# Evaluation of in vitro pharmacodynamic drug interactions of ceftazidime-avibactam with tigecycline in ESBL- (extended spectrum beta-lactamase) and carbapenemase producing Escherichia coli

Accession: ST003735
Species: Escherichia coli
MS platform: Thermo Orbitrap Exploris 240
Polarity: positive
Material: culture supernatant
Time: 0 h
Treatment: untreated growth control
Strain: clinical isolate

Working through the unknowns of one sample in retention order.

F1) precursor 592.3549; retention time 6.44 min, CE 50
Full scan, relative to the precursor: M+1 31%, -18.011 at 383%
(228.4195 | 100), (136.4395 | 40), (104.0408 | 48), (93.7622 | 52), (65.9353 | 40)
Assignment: Ion formula probably C26H50N5O10+. This ion alone may not settle the call. Some main peaks are unassigned, so the spectrum may be mixed.

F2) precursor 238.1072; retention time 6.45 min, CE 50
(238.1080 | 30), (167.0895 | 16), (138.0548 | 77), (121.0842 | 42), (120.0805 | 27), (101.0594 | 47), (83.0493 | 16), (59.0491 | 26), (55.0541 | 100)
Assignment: Ion C12H16NO4+, likely [M]+ of C12H16NO4; structure open. The spectrum may be mixed.
Annotated peaks: 238.1080 C12H16NO4+ (precursor); 138.0548 C7H8NO2+; 120.0805 C8H10N+; 101.0594 C5H9O2+; 83.0493 C5H7O+; 59.0491 C3H7O+; 55.0541 C4H7+
Possible structures for C12H16NO4 [M]+ (probability): Cc1ccc(C(=O)O)c[n+]1CCCCC(=O)O (in silico): 0.14; Cc1cc(C(=O)O)cc[n+]1CCCCC(=O)O (in silico): 0.03; other: 0.83

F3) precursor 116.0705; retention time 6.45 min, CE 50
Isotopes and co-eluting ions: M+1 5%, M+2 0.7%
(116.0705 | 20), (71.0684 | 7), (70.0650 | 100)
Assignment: The ion is C5H10NO2+. Possibly formed in the source.
Annotated peaks: 116.0705 C5H10NO2+ (precursor); 70.0650 C4H8N+

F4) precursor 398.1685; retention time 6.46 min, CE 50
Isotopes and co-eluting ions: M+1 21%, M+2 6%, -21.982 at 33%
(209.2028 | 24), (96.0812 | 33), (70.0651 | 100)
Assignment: Tentatively Glu-Ile-Val, CCC(C)C(NC(=O)C(N)CCC(=O)O)C(=O)NC(C(=O)O)C(C)C or a related isomer (C16H29N3O6, [M+K]+). This ion alone may not settle the call.
Annotated peaks: 96.0812 C6H10N+; 70.0651 C4H8N+

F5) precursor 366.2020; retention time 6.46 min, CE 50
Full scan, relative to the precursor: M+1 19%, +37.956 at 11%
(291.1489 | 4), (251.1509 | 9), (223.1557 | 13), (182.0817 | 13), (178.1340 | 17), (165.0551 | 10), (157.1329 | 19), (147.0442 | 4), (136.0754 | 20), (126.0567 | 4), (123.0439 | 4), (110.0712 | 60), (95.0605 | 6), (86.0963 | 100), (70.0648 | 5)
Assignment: Tentatively Ile-Ala-Tyr, CCC(C)C(N)C(=O)NC(C)C(=O)NC(Cc1ccc(O)cc1)C(=O)O or a related isomer (C18H27N3O5, [M+H]+).
Annotated peaks: 223.1557 C13H21NO2+•; 182.0817 C9H12NO3+; 178.1340 C10H16N3+; 165.0551 C9H9O3+; 157.1329 C8H17N2O+; 147.0442 C9H7O2+; 136.0754 C8H10NO+; 123.0439 C7H7O2+; 110.0712 C5H8N3+; 95.0605 C5H7N2+; 86.0963 C5H12N+; 70.0648 C4H8N+
Possible structures for C18H27N3O5 [M+H]+ (probability): Leu-Ala-Tyr, CC(C)CC(N)C(=O)NC(C)C(=O)NC(Cc1ccc(O)cc1)C(=O)O: 0.16; Ile-Ala-Tyr, CCC(C)C(N)C(=O)NC(C)C(=O)NC(Cc1ccc(O)cc1)C(=O)O: 0.10; other: 0.74

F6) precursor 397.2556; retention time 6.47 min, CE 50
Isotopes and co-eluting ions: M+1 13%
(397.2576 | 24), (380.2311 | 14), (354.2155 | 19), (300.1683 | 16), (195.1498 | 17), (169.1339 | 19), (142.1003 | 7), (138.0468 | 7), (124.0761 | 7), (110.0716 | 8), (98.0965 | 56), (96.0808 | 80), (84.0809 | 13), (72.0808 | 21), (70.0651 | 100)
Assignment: Ion formula probably C18H33N6O4+.
Annotated peaks: 397.2576 C18H33N6O4+ (precursor); 300.1683 C15H20N6O+•; 195.1498 C11H19N2O+; 169.1339 C9H17N2O+; 124.0761 C7H10NO+; 110.0716 C5H8N3+; 98.0965 C6H12N+; 96.0808 C6H10N+; 84.0809 C5H10N+; 72.0808 C4H10N+; 70.0651 C4H8N+

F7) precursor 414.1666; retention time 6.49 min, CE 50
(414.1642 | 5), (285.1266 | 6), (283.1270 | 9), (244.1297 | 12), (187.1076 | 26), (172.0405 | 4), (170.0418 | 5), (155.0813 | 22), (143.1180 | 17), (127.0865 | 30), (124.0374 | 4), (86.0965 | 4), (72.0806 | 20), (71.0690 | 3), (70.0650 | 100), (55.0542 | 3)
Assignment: Tentatively Glu-Leu-Met, CSCCC(NC(=O)C(CC(C)C)NC(=O)C(N)CCC(=O)O)C(=O)O or a related isomer (C16H29N3O6S, [M+Na]+). This ion alone may not settle the call. The spectrum may be mixed.
Annotated peaks: 414.1642 C16H29N3NaO6S+ (precursor); 285.1266 C13H21N2O3S+; 283.1270 C11H20N2NaO5+; 187.1076 C8H15N2O3+; 170.0418 C5H9NNaO4+; 155.0813 C7H11N2O2+; 143.1180 C7H15N2O+; 127.0865 C6H11N2O+; 86.0965 C5H12N+; 72.0806 C4H10N+; 70.0650 C4H8N+

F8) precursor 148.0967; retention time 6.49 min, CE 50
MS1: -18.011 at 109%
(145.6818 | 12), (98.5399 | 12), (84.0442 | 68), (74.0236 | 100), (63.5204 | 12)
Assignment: The ion is C6H14NO3+.
Annotated peaks: 84.0442 C4H6NO+; 74.0236 C2H4NO2+

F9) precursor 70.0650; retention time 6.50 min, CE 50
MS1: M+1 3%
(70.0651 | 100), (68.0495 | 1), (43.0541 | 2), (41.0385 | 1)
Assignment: The ion is C4H8N+.
Annotated peaks: 70.0651 C4H8N+ (precursor); 43.0541 C3H7+; 41.0385 C3H5+

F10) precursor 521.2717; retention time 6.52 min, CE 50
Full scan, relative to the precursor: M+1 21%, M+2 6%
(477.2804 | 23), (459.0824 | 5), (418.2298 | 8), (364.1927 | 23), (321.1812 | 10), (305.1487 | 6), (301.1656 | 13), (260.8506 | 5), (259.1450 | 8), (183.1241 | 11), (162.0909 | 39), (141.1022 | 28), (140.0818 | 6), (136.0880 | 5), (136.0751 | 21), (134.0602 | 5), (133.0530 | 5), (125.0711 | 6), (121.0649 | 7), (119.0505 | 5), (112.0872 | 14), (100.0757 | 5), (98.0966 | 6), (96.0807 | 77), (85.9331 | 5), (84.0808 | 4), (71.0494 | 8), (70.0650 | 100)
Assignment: Low-mass fragments fit 162.0909 C10H12NO+, 141.1022 C7H13N2O+, 140.0818 C6H10N3O+, 136.0751 C8H10NO+, 125.0711 C6H9N2O+, 121.0649 C8H9O+, 112.0872 C5H10N3+, 98.0966 C6H12N+, 96.0807 C6H10N+, 71.0494 C4H7O+, 70.0650 C4H8N+.

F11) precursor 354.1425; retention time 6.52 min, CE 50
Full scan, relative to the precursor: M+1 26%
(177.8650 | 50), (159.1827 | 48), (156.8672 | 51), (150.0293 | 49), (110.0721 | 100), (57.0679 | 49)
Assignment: The ion is C14H25KN3O5+. This ion alone may not settle the call. Some main peaks are unassigned, so the spectrum may be mixed.

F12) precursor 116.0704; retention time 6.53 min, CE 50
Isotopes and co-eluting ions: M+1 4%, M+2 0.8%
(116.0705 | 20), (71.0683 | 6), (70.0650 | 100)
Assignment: The ion is C5H10NO2+. Possibly formed in the source.
Annotated peaks: 116.0705 C5H10NO2+ (precursor); 70.0650 C4H8N+

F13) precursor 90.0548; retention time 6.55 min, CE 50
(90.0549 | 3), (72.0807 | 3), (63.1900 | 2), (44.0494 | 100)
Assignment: [M+H]+ of C3H7NO2; best candidate, uncertain: Alanine, CC(N)C(=O)O.
Annotated peaks: 90.0549 C3H8NO2+ (precursor); 44.0494 C2H6N+
Possible structures for C3H7NO2 [M+H]+ (probability): Alanine, CC(N)C(=O)O: 0.51; Sarcosine, CNCC(=O)O: 0.13; other: 0.36

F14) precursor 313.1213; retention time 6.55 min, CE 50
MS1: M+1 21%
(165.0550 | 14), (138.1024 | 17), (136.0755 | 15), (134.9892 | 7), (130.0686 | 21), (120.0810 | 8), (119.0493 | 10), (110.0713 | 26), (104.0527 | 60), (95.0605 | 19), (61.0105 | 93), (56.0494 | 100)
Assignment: [M+H]+ of C14H20N2O4S; probably Methionyl-tyrosine, CSCCC(N)C(=O)NC(Cc1ccc(O)cc1)C(=O)O or a near isomer.
Annotated peaks: 165.0550 C9H9O3+; 136.0755 C8H10NO+; 130.0686 C6H12NS+; 120.0810 C8H10N+; 119.0493 C8H7O+; 104.0527 C4H10NS+; 95.0605 C5H7N2+; 61.0105 C2H5S+; 56.0494 C3H6N+
Possible structures for C14H20N2O4S [M+H]+ (probability): Methionyl-tyrosine, CSCCC(N)C(=O)NC(Cc1ccc(O)cc1)C(=O)O: 0.74; CSCCC(N)C(=O)Oc1ccc(CC(N)C(=O)O)cc1: 0.04; other: 0.22

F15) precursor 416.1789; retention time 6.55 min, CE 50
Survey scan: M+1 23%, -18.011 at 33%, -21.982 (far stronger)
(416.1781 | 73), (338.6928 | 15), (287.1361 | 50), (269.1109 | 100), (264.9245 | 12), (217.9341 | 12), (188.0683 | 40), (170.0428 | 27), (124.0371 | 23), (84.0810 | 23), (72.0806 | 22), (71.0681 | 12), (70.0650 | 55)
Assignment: [M+Na]+ of C19H27N3O6; probably Glu-Val-Phe, CC(C)C(NC(=O)C(N)CCC(=O)O)C(=O)NC(Cc1ccccc1)C(=O)O or a near isomer.
Annotated peaks: 416.1781 C19H27N3NaO6+ (precursor); 287.1361 C14H20N2NaO3+; 269.1109 C10H18N2NaO5+; 188.0683 C9H11NNaO2+; 170.0428 C5H9NNaO4+; 124.0371 C4H7NNaO2+; 84.0810 C5H10N+; 72.0806 C4H10N+; 70.0650 C4H8N+
Possible structures for C19H27N3O6 [M+Na]+ (probability): Glu-Val-Phe, CC(C)C(NC(=O)C(N)CCC(=O)O)C(=O)NC(Cc1ccccc1)C(=O)O: 0.78; other: 0.22

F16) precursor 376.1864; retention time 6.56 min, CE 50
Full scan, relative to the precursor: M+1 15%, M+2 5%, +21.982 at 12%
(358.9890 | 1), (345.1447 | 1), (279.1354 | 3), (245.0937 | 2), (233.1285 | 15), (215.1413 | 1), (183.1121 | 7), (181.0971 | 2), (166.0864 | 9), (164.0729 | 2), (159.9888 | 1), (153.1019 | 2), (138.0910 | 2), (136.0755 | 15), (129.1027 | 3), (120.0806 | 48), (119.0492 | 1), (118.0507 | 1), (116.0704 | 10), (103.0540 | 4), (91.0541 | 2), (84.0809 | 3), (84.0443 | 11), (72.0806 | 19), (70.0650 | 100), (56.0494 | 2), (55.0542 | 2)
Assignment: Tentatively Pro-Tyr-Pro, O=C(NC(Cc1ccc(O)cc1)C(=O)N1CCCC1C(=O)O)C1CCCN1 or a related isomer (C19H25N3O5, [M+H]+).
Annotated peaks: 233.1285 C13H17N2O2+; 183.1121 C9H15N2O2+; 166.0864 C9H12NO2+; 136.0755 C8H10NO+; 120.0806 C8H10N+; 116.0704 C5H10NO2+; 103.0540 C8H7+; 84.0443 C4H6NO+; 72.0806 C4H10N+; 70.0650 C4H8N+
Possible structures for C19H25N3O5 [M+H]+ (probability): Pro-Tyr-Pro, O=C(NC(Cc1ccc(O)cc1)C(=O)N1CCCC1C(=O)O)C1CCCN1: 0.24; other: 0.76

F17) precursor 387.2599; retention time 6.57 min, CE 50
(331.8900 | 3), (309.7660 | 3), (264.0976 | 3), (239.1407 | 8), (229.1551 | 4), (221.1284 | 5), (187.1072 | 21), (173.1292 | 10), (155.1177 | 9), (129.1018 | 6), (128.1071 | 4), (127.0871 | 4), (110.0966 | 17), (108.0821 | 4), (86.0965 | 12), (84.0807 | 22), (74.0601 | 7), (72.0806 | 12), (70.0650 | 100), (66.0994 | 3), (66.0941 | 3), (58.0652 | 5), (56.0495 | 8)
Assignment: Ion formula probably C18H35N4O5+. The spectrum may be mixed.
Annotated peaks: 187.1072 C8H15N2O3+; 173.1292 C8H17N2O2+; 155.1177 C8H15N2O+; 129.1018 C6H13N2O+; 128.1071 C7H14NO+; 127.0871 C6H11N2O+; 110.0966 C7H12N+; 86.0965 C5H12N+; 84.0807 C5H10N+; 74.0601 C3H8NO+; 72.0806 C4H10N+; 70.0650 C4H8N+; 58.0652 C3H8N+; 56.0495 C3H6N+

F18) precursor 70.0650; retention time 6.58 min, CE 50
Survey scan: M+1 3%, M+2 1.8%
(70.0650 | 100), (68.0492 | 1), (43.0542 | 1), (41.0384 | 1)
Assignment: The ion is C4H8N+.
Annotated peaks: 70.0650 C4H8N+ (precursor); 43.0542 C3H7+; 41.0384 C3H5+

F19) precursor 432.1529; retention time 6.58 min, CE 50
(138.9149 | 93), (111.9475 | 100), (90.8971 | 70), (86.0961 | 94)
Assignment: The ion is C19H27KN3O6+. This ion alone may not settle the call. Some main peaks are unassigned, so the spectrum may be mixed.
